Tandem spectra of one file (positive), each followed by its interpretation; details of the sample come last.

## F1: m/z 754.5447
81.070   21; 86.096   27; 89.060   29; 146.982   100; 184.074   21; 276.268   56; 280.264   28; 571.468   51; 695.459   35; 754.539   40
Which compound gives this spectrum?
By mass alone: 89.060 C4H9O2+, 86.096 C5H12N+, 81.070 C6H9+. Commonly read as 89.060 (polyethylene glycol unit), though other structures fit. Retention 616 s.

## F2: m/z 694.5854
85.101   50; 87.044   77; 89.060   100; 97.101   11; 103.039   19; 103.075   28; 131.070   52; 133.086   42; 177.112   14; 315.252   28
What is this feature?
By mass alone: 131.070 C6H11O3+, 103.075 C5H11O2+, 103.039 C4H7O3+, 97.101 C7H13+, 89.060 C4H9O2+, 87.044 C4H7O2+, 85.101 C6H13+. Commonly read as 89.060 (polyethylene glycol unit), though other structures fit. Tentative formulas, best first: C38H80NO9+ (97% of fragment height). Retention 663 s.

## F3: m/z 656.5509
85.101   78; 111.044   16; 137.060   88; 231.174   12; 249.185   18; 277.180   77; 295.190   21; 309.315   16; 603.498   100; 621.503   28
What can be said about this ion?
By mass alone: 111.044 C6H7O2+, 85.101 C6H13+. Retention 629 s.

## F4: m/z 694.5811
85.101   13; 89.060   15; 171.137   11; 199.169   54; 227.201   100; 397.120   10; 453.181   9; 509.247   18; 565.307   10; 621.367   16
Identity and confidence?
Tentative formulas, best first: C38H80NO9+ (62% of fragment height). If C38H80NO9+: main product ions: 227.201 C14H27O2+, 199.169 C12H23O2+, 171.137 C10H19O2+, 85.101 C6H13+. Retention 648 s.

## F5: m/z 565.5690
89.060   3; 281.295   28 (C18H37N2+); 282.279   86 (C18H36NO+); 299.305   21 (C18H39N2O+); 309.326   26 (C20H41N2+); 310.310   100 (C20H40NO+); 327.337   19 (C20H43N2O+)
Best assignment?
Likely N-[2-(hexadecanoylamino)ethyl]octadecanamide, CCCCCCCCCCCCCCCCCC(=O)NCCNC(=O)CCCCCCCCCCCCCCC or a close isomer (C36H72N2O2, [M+H]+). Likely class: Fatty Acyls. Retention 666 s.
Possible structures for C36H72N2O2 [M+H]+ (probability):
N-[2-(hexadecanoylamino)ethyl]octadecanamide, CCCCCCCCCCCCCCCCCC(=O)NCCNC(=O)CCCCCCCCCCCCCCC, p=73%
none of these, p=27%

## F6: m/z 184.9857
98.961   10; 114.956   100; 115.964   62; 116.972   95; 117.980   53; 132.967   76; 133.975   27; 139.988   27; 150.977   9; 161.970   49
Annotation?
Likely inorganic or metal-containing ion. Retention 646 s.

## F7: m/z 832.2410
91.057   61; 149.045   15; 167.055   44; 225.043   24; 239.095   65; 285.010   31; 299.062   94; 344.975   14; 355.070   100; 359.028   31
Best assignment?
Likely siloxane background ion. Retention 629 s.

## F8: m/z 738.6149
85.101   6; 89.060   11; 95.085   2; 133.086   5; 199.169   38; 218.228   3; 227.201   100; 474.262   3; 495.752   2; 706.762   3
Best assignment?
By mass alone: 89.060 C4H9O2+, 85.101 C6H13+. Retention 644 s.

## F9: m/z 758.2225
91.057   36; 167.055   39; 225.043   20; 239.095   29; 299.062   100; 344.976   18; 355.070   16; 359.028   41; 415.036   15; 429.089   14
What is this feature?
Likely siloxane background ion. Retention 641 s.

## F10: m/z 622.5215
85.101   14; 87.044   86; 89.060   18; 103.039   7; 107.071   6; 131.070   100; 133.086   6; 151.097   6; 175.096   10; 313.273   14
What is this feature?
By mass alone: 131.070 C6H11O3+, 107.071 C4H11O3+, 103.039 C4H7O3+, 89.060 C4H9O2+, 87.044 C4H7O2+, 85.101 C6H13+. Commonly read as 89.060 (polyethylene glycol unit), though other structures fit. Tentative formulas, best first: C41H68NO3+ (76% of fragment height). Retention 631 s.

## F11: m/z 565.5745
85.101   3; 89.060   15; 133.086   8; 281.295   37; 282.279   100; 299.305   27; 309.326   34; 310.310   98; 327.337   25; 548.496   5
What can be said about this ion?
By mass alone: 89.060 C4H9O2+. Commonly read as 89.060 (polyethylene glycol unit), though other structures fit. Retention 661 s.

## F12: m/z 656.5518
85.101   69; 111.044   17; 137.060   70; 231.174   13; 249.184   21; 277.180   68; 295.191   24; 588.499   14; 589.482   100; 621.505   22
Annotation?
By mass alone: 111.044 C6H7O2+, 85.101 C6H13+. Retention 649 s.

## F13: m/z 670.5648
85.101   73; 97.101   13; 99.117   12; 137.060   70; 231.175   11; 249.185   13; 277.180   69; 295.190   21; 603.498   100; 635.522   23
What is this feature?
By mass alone: 99.117 C7H15+, 97.101 C7H13+, 85.101 C6H13+. Retention 664 s.

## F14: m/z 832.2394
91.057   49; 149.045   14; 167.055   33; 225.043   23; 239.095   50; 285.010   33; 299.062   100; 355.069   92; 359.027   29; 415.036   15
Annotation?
Likely siloxane background ion. Retention 635 s.

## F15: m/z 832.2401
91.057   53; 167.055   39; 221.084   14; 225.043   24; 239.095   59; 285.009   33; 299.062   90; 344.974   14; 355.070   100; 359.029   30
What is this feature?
Likely siloxane background ion. Retention 619 s.

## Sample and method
Species: Tunicata
Instrument: Q Exactive
Preparation in this study: Frozen tunicate tissue extracted with dichloromethane-methanol (2:1); reverse phase C18 LC, ESI positive, Q Exactive.
Study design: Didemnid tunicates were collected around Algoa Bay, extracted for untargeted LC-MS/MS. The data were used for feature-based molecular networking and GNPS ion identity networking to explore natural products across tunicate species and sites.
Sample metadata: method: C18 reverse phase, ESI positive, Q Exactive; strain: Didemnum sp - Orange; material: tunicate tissue; extract: dichloromethane-methanol (2:1)
Title: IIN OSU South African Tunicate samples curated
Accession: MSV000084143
